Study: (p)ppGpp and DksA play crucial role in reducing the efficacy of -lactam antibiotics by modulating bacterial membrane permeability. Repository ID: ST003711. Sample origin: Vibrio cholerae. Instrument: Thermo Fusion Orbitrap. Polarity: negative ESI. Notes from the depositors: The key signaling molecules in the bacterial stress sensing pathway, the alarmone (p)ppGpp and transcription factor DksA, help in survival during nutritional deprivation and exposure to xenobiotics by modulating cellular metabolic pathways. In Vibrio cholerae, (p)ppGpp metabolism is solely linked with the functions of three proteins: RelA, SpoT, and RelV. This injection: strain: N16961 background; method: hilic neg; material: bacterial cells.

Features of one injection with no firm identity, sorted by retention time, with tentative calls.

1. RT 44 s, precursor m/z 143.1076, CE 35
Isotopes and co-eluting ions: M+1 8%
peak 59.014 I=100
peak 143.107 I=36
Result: C8H15O2-; most likely C8H16O2 as [M-H]-. No structure assigned. Confidence 0.75.
Ranked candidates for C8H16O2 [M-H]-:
- 0.25 Hexyl acetate, CCCCCCOC(C)=O
- 0.75 something else
Peak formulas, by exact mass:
- 59.014: C2H3O2-
- 143.107: C8H15O2- precursor

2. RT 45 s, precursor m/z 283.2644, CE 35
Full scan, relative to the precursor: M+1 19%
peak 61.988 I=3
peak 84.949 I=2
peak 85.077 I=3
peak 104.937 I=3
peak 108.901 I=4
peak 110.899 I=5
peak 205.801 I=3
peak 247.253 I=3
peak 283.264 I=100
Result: Best ion formula, uncertain: C18H35O2-.

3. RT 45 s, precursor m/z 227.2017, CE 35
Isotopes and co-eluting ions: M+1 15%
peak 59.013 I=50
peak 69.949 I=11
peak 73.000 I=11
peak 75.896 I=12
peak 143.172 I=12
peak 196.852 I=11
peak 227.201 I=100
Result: C14H27O2-; most likely C14H28O2 as [M-H]-. No structure assigned.

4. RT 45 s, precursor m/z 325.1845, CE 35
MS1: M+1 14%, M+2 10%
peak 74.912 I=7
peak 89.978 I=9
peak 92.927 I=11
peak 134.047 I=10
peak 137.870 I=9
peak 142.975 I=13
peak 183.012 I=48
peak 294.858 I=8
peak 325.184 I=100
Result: Best ion formula, uncertain: C18H29O3S-. This scan alone may not settle the call.

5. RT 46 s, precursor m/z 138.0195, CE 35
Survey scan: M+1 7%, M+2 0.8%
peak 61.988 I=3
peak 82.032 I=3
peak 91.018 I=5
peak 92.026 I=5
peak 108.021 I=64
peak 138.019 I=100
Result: C6H4NO3-; most likely C6H5NO3 as [M-H]-. No structure assigned.

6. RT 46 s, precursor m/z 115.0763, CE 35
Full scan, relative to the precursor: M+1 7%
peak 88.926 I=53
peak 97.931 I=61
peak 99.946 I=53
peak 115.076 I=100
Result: Best ion formula, uncertain: C6H11O2-. This scan alone may not settle the call. Some main peaks are unassigned, so the spectrum may be mixed.

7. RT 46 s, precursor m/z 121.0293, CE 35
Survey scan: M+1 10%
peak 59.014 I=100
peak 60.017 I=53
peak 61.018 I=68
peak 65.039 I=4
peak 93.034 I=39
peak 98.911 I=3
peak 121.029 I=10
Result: C7H5O2-; most likely C7H6O2 as [M-H]-. No structure assigned.

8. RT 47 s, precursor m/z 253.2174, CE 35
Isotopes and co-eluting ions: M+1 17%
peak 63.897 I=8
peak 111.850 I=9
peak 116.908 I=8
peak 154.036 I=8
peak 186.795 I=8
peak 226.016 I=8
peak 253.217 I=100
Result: Best ion formula, uncertain: C16H29O2-.

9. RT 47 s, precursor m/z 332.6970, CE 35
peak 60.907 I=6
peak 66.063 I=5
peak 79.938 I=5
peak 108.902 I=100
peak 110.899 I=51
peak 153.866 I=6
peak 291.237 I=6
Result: Reads as inorganic or metal-containing ion. Confidence 0.65.

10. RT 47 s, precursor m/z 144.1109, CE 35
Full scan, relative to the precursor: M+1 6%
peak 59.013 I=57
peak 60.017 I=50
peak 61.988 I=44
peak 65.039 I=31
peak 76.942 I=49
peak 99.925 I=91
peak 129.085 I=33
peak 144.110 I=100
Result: Best ion formula, uncertain: C8H15O2-. What was isolated is the M+1 isotope of that ion.

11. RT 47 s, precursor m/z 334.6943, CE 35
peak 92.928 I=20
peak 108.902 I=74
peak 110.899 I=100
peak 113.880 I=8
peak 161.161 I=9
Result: Reads as inorganic or metal-containing ion. Confidence 0.80.

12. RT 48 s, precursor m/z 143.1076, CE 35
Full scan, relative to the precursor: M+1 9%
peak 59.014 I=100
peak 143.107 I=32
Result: C8H15O2-; most likely C8H16O2 as [M-H]-. No structure assigned. This scan alone may not settle the call. Confidence 0.71.
Ranked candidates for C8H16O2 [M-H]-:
- 0.22 Hexyl acetate, CCCCCCOC(C)=O
- 0.78 something else
Peak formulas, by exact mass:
- 59.014: C2H3O2-
- 143.107: C8H15O2- precursor

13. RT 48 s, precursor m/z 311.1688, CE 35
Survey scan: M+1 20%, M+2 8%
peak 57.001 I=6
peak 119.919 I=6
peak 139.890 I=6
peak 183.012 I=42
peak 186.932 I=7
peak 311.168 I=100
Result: [M-H]- of C17H28O3S; probably C11-LAS, CCCCCCC(CCCC)c1ccc(S(=O)(=O)O)cc1 or a near isomer. Confidence 0.71.
Ranked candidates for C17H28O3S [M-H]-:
- 0.15 C11-LAS, CCCCCCC(CCCC)c1ccc(S(=O)(=O)O)cc1
- 0.07 4-undecan-3-ylbenzenesulfonic acid, CCCCCCCCC(CC)c1ccc(S(=O)(=O)O)cc1
- 0.05 4-undecylbenzenesulfonic acid, CCCCCCCCCCCc1ccc(S(=O)(=O)O)cc1
- 0.73 something else
Peak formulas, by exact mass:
- 183.012: C8H7O3S-
- 311.168: C17H27O3S- precursor

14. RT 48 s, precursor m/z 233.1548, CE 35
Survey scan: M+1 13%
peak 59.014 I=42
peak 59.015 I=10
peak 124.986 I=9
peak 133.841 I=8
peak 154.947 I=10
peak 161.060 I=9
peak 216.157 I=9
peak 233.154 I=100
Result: The ion is C15H21O2-. This scan alone may not settle the call. Confidence 0.97.
Peak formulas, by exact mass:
- 59.014: C2H3O2-
- 161.060: C10H9O2-
- 233.154: C15H21O2- precursor

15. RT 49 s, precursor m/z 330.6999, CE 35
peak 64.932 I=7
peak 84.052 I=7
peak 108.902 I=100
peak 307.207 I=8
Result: Reads as inorganic or metal-containing ion. Confidence 0.65.

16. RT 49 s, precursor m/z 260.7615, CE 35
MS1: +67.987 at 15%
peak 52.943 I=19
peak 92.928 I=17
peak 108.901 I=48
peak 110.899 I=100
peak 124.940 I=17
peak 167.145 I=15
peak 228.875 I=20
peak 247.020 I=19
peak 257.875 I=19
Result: Reads as inorganic or metal-containing ion. This scan alone may not settle the call. Confidence 0.78.

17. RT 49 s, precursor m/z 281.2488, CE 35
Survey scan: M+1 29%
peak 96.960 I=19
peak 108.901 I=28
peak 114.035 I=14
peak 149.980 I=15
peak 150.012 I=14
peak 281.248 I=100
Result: Best ion formula, uncertain: C18H33O2-. This scan alone may not settle the call.

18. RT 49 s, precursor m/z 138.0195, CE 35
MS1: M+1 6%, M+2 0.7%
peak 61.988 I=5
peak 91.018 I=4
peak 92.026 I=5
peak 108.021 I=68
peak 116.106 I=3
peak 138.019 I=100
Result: C6H4NO3-; most likely C6H5NO3 as [M-H]-. No structure assigned.

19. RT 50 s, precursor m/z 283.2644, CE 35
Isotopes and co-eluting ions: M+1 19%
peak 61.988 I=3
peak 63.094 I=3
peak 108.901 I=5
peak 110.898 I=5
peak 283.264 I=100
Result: Best ion formula, uncertain: C18H35O2-.
